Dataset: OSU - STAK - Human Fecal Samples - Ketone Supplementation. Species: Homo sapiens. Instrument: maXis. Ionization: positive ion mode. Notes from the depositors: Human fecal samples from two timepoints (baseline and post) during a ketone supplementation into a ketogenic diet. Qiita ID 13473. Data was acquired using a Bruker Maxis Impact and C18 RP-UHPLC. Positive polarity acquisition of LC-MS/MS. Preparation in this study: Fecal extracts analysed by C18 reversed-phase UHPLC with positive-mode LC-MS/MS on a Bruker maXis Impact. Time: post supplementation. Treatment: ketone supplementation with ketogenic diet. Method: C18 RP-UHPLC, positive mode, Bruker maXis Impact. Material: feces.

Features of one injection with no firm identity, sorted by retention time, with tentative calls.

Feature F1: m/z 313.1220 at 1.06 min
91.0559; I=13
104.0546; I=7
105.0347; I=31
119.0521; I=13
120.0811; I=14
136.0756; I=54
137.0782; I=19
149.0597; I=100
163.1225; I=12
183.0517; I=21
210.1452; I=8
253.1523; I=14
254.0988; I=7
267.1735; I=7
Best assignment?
By mass alone: 163.1225 C10H15N2+, 136.0756 C8H10NO+, 120.0811 C8H10N+. No confident formula. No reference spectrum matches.

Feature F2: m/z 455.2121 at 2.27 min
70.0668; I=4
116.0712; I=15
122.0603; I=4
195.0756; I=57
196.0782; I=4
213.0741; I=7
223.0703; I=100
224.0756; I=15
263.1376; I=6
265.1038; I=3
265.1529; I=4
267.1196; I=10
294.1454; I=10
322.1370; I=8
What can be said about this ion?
Ion formula probably C20H31N4O8+. The call may need more than this one scan. Confidence 0.53.
Peak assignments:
116.0712: C5H10NO2+
195.0756: C9H11N2O3+
223.0703: C10H11N2O4+
263.1376: C14H19N2O3+
267.1196: C9H19N2O7+
294.1454: C14H20N3O4+

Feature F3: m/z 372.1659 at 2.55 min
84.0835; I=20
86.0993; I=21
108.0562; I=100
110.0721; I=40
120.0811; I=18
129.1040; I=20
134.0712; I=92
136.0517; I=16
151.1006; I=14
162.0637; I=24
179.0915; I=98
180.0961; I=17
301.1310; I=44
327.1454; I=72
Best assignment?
Ion formula probably C18H22N5O4+. Confidence 0.61.
Peak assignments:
108.0562: C5H6N3+
120.0811: C8H10N+
134.0712: C7H8N3+
136.0517: C8H8O2+•
327.1454: C17H19N4O3+ (CH3NO lost)
